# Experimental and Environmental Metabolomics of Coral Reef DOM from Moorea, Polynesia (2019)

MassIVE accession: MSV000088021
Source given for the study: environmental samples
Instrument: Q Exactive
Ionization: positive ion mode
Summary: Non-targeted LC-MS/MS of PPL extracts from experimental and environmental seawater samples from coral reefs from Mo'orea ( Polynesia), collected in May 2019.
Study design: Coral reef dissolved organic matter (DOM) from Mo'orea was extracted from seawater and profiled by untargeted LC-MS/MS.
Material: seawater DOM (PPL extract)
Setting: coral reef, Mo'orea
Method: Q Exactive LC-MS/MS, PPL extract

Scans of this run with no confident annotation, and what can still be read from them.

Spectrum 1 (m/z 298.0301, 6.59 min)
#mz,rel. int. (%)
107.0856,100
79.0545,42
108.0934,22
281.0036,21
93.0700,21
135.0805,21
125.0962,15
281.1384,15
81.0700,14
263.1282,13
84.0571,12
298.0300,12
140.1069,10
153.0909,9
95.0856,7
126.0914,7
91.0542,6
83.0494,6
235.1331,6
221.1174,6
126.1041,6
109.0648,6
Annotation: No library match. Ranked ion formulas (unconfirmed): C13H13ClNO3S+ 0.53. If right, neutral C13H12ClNO3S, [M+H]+. Assuming C13H13ClNO3S+: fragment formulas: 281.0036 C13H10ClO3S+, 135.0805 C9H11O+, 109.0648 C7H9O+, 107.0856 C8H11+, 95.0856 C7H11+, 93.0700 C7H9+, 91.0542 C7H7+, 83.0494 C5H7O+, 81.0700 C6H9+, 79.0545 C6H7+. Neutral losses: NH3 to 281.0036.

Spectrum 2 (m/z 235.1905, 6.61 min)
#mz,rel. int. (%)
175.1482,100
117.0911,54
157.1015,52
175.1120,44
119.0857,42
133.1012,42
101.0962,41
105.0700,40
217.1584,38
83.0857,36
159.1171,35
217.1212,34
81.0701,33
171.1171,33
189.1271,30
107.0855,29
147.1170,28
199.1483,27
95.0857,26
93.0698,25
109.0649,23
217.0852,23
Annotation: Likely formula C12H26O4 ([M+H]+, ion C12H27O4+).

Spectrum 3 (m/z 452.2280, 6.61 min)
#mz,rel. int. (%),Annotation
417.1956,100,
399.1811,54,C23H27O6+ loss of 2 H2O + NH3
435.2105,53,
371.1876,52,
389.2005,37,
217.1072,36,C10H17O5+
155.0706,34,C8H11O3+
353.1747,32,C22H25O4+ loss of CH9NO4
417.1493,30,
173.0811,27,C8H13O4+
343.1919,27,
371.1454,26,
381.1694,24,C23H25O5+ loss of H9NO3
435.1592,24,
159.1168,20,C12H15+
311.1646,20,C20H23O3+
133.1013,20,C10H13+
109.0650,19,C7H9O+
389.1584,19,
95.0856,18,C7H11+
325.1807,18,C21H25O3+
99.0442,18,C5H7O2+
Annotation: Likely formula C23H30O8 ([M+NH4]+, ion C23H34NO8+). Estimated probability 0.93.

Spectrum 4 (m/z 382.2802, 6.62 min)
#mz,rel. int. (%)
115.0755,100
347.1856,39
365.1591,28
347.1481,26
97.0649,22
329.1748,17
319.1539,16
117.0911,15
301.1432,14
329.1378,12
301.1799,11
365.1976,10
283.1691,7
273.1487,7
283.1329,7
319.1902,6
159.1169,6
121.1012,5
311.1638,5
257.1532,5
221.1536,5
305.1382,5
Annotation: Likely formula C18H36O7 ([M+NH4]+, ion C18H40NO7+). Some main peaks are unassigned, so the spectrum may be mixed.

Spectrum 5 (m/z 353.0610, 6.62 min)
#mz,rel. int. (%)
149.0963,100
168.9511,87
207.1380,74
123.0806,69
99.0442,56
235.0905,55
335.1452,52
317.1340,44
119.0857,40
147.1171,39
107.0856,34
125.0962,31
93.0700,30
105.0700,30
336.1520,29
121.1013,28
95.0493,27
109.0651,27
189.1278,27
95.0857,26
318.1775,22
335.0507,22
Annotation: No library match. Formula: undetermined. Neutral losses: H2O to 335.0507. Small ions: 149.0963 C10H13O+, 147.1171 C11H15+, 125.0962 C8H13O+, 123.0806 C8H11O+, 121.1013 C9H13+, 119.0857 C9H11+, 109.0651 C7H9O+, 107.0856 C8H11+, 105.0700 C8H9+, 99.0442 C5H7O2+, 95.0857 C7H11+, 95.0493 C6H7O+, 93.0700 C7H9+.

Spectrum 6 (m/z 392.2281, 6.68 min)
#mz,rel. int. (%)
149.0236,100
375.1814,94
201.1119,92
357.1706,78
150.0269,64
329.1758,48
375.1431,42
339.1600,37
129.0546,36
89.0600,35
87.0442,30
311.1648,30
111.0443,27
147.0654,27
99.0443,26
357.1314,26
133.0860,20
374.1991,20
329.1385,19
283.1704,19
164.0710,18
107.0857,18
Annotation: Likely formula C18H30O8 ([M+NH4]+, ion C18H34NO8+).

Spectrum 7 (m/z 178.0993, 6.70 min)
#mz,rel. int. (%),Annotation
178.0994,100,C8H17ClNO+ (precursor)
97.1012,67,C7H13+ loss of CH4ClNO
83.0857,44,C6H11+ loss of C2H6ClNO
125.0961,31,
100.1121,10,C6H14N+ loss of C2H3ClO
86.0602,10,C4H8NO+ loss of C4H9Cl
142.1227,10,C8H16NO+ loss of HCl
107.0856,10,
100.0757,8,C5H10NO+ loss of C3H7Cl
81.0701,5,C6H9+ loss of C2H8ClNO
79.0545,4,C6H7+ loss of C2H10ClNO
91.0543,3,
83.0493,2,
124.1122,2,
84.0809,2,
88.0757,2,
119.0856,1,
98.0965,1,
119.0493,1,
143.1069,1,
Annotation: [M+H]+ of C8H16ClNO; best candidate, uncertain: 8-chlorooctanamide, NC(=O)CCCCCCCCl. Class: Fatty Acyls. Estimated probability 0.64.
Ranked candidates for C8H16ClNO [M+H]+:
0.64 8-chlorooctanamide, NC(=O)CCCCCCCCl
0.36 something else

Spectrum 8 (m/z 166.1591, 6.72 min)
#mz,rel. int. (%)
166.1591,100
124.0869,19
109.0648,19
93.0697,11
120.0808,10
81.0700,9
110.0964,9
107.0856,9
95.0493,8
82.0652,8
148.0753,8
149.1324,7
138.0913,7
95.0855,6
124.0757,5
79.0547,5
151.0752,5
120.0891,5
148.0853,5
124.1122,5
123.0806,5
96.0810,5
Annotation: Composition C11H20N+; not identified further. Possibly formed in the source.

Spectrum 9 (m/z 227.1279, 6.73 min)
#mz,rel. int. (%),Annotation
227.1278,100,C12H19O4+ (precursor)
163.1118,98,C11H15O+ loss of CH2O2 + H2O
135.1169,66,C10H15+ loss of C2H4O4
100.1121,56,
145.1013,36,C11H13+ loss of CH6O4
95.0856,35,C7H11+
121.1012,34,C9H13+
107.0856,34,C8H11+
93.0699,29,C7H9+
109.1012,24,C8H13+
181.1224,21,C11H17O2+ loss of CH2O2
167.1068,19,C10H15O2+ loss of C2H4O2
123.0804,17,C8H11O+
133.1013,17,C10H13+ loss of C2H6O4
81.0701,16,C6H9+
79.0545,16,C6H7+
209.1172,15,C12H17O3+ loss of H2O
209.1678,14,
119.0856,13,C9H11+
151.1120,11,C10H15O+ loss of C2H4O3
99.0442,11,C5H7O2+
83.0858,10,C6H11+
Annotation: Likely formula C12H18O4 ([M+H]+, ion C12H19O4+). Estimated probability 0.87.

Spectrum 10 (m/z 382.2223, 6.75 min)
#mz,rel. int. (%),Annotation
365.1591,100,
350.1940,89,
347.1860,83,C20H27O5+ loss of H2O + NH3
347.1486,83,
319.1540,57,C18H23O5+ loss of C2H9NO
329.1751,54,C20H25O4+ loss of 2 H2O + NH3
365.1975,53,
115.0755,47,C6H11O2+
382.2273,47,
301.1434,44,C18H21O4+ loss of C2H11NO2
301.1801,40,C19H25O3+ loss of CH7NO3
329.1380,38,
319.1907,30,C19H27O4+ loss of CH5NO2
283.1690,29,C19H23O2+ loss of CH9NO4
273.1487,26,C17H21O3+
311.1644,25,C20H23O3+ loss of H9NO3
305.1382,21,C17H21O5+ loss of C3H11NO
255.1374,19,C17H19O2+
283.1328,19,C18H19O3+ loss of C2H13NO3
259.1337,19,
171.1169,18,C13H15+
97.0648,17,C6H9O+
Annotation: Likely formula C20H28O6 ([M+NH4]+, ion C20H32NO6+). Estimated probability 0.96.

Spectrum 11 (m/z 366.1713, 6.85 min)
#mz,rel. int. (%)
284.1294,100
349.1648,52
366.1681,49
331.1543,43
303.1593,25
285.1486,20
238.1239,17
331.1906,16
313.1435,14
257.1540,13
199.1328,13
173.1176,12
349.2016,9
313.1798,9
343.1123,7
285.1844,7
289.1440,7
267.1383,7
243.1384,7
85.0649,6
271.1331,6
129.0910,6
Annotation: Best ion formula, uncertain: C17H29NNaO4S+. Another ion of the same compound would help confirm this.

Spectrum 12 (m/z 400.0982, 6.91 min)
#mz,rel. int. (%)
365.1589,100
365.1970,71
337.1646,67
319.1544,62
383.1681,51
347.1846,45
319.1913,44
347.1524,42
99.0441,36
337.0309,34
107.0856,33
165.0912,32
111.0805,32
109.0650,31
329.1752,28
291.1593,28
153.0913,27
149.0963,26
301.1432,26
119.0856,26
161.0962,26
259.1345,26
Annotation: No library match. Formula: undetermined. Small ions: 165.0912 C10H13O2+, 153.0913 C9H13O2+, 149.0963 C10H13O+, 119.0856 C9H11+, 111.0805 C7H11O+, 109.0650 C7H9O+, 107.0856 C8H11+, 99.0441 C5H7O2+.

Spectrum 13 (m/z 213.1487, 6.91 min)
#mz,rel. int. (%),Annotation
137.0962,100,C9H13O+ loss of C3H8O2
139.0027,89,
121.1013,63,C9H13+ loss of C3H8O3
195.1382,57,C12H19O2+ loss of H2O
177.1275,46,C12H17O+ loss of 2 H2O
149.1327,46,C11H17+ loss of CH2O2 + H2O
157.0134,36,
109.1013,35,C8H13+
111.0078,22,
111.0805,22,C7H11O+
119.0857,20,C9H11+ loss of C3H10O3
135.1169,20,C10H15+ loss of C2H6O3
107.0856,18,C8H11+
159.1170,14,C12H15+ loss of 3 H2O
93.0700,11,C7H9+
83.0857,11,C6H11+
95.0856,10,C7H11+
153.1276,9,C10H17O+ loss of C2H4O2
85.0650,8,C5H9O+
81.0701,7,C6H9+
125.0963,6,C8H13O+ loss of C4H8O2
139.0753,6,C8H11O2+ loss of C4H10O
Annotation: Likely formula C12H20O3 ([M+H]+, ion C12H21O3+). Estimated probability 0.87.

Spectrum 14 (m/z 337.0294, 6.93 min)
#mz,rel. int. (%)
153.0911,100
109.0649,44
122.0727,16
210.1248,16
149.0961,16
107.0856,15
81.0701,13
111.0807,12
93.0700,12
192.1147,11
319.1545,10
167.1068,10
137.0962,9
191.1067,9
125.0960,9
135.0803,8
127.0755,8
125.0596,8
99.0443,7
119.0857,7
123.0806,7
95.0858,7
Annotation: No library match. Ranked ion formulas (unconfirmed): C13H14BrN4O2+ 0.34. Small ions: 135.0803 C9H11O+, 127.0755 C7H11O2+, 125.0960 C8H13O+, 125.0596 C7H9O2+, 123.0806 C8H11O+, 119.0857 C9H11+, 111.0807 C7H11O+, 109.0649 C7H9O+, 107.0856 C8H11+, 99.0443 C5H7O2+, 95.0858 C7H11+, 93.0700 C7H9+, 81.0701 C6H9+.

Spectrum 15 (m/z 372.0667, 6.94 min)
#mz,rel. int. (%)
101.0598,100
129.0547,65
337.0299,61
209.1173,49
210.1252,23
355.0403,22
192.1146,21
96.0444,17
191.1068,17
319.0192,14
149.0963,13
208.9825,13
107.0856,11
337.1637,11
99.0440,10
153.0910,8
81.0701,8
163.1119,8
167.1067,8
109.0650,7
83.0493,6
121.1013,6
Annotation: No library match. Ranked ion formulas (unconfirmed): C15H19NO6PS+ 0.57; C16H19ClNO5S+ 0.38. Assuming C15H19NO6PS+: main product ions: 355.0403 C15H16O6PS+, 337.0299 C15H14O5PS+, 319.0192 C15H12O4PS+, 209.1173 C12H17O3+, 191.1068 C12H15O2+, 167.1067 C10H15O2+, 163.1119 C11H15O+, 153.0910 C9H13O2+, 149.0963 C10H13O+, 129.0547 C6H9O3+, 121.1013 C9H13+, 109.0650 C7H9O+, 107.0856 C8H11+, 101.0598 C5H9O2+, 99.0440 C5H7O2+, 96.0444 C5H6NO+, 83.0493 C5H7O+, 81.0701 C6H9+. Neutral losses: NH3 to 355.0403, H2O + NH3 to 337.0299.

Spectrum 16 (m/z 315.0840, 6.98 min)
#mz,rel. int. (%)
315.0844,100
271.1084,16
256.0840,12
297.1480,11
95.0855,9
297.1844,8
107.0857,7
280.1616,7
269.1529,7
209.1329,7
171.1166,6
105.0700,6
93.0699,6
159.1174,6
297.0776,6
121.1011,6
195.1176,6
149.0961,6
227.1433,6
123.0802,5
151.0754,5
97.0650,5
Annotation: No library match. Formula: undetermined. Small ions: 159.1174 C12H15+, 151.0754 C9H11O2+, 149.0961 C10H13O+, 123.0802 C8H11O+, 121.1011 C9H13+, 107.0857 C8H11+, 105.0700 C8H9+, 97.0650 C6H9O+, 95.0855 C7H11+, 93.0699 C7H9+.

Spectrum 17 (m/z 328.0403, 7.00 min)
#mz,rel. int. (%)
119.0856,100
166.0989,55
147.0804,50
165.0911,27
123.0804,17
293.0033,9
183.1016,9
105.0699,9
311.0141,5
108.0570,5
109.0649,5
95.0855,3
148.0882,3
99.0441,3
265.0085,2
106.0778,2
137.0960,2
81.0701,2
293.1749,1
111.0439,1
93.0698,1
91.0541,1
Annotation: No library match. Ranked ion formulas (unconfirmed): C14H15ClNO4S+ 0.37. Small ions: 123.0804 C8H11O+, 119.0856 C9H11+, 105.0699 C8H9+.

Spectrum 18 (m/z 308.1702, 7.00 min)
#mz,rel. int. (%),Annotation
157.0497,100,C7H9O4+
203.0915,24,C9H15O5+
290.2119,6,
133.0496,6,C5H9O4+
129.0183,4,C5H5O4+
277.1289,3,
291.1596,3,
201.1124,3,
105.0186,3,
273.1488,2,
262.2151,2,
115.0389,1,
291.1241,1,
139.0028,1,
117.0547,1,
290.1436,1,
290.1787,1,
185.0444,1,
101.0597,1,
185.1173,1,
Annotation: Likely formula C13H22O7 ([M+NH4]+, ion C13H26NO7+). Estimated probability 0.87.

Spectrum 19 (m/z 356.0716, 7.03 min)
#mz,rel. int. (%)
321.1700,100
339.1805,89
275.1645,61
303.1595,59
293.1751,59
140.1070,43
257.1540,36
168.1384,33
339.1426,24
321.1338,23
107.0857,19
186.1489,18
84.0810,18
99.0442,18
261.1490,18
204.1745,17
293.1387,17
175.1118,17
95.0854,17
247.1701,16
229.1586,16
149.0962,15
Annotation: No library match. Formula: undetermined. Small ions: 149.0962 C10H13O+, 140.1070 C8H14NO+, 107.0857 C8H11+, 99.0442 C5H7O2+, 95.0854 C7H11+, 84.0810 C5H10N+. Possible markers: 84.0810 (lysine or pipecolate immonium).

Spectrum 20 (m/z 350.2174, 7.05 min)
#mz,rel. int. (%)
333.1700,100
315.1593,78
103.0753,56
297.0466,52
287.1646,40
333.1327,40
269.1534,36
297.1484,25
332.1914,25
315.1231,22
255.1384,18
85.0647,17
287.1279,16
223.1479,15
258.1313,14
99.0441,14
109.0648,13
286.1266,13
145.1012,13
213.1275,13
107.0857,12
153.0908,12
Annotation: Best ion formula, uncertain: C16H32NO7+. This scan alone may not settle the call. Some main peaks are unassigned, so the spectrum may be mixed.

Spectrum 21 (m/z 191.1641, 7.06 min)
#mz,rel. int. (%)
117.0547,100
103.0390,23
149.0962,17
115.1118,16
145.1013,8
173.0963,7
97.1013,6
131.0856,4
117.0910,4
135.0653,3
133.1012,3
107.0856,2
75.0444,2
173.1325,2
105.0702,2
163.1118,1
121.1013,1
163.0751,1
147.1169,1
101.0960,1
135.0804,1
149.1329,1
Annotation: Best ion formula, uncertain: C10H23O3+. Another ion of the same compound would help confirm this. Some main peaks are unassigned, so the spectrum may be mixed.

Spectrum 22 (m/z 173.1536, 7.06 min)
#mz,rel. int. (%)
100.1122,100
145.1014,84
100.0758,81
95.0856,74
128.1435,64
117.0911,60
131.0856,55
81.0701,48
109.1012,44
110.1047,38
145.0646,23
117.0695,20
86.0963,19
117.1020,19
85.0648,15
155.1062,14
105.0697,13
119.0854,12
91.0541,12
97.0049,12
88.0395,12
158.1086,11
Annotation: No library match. Formula: undetermined. Neutral losses: C4H8 to 117.0911. Small ions: 128.1435 C8H18N+, 117.1020 C5H13N2O+, 117.0911 C6H13O2+, 100.1122 C6H14N+, 100.0758 C5H10NO+, 85.0648 C5H9O+.
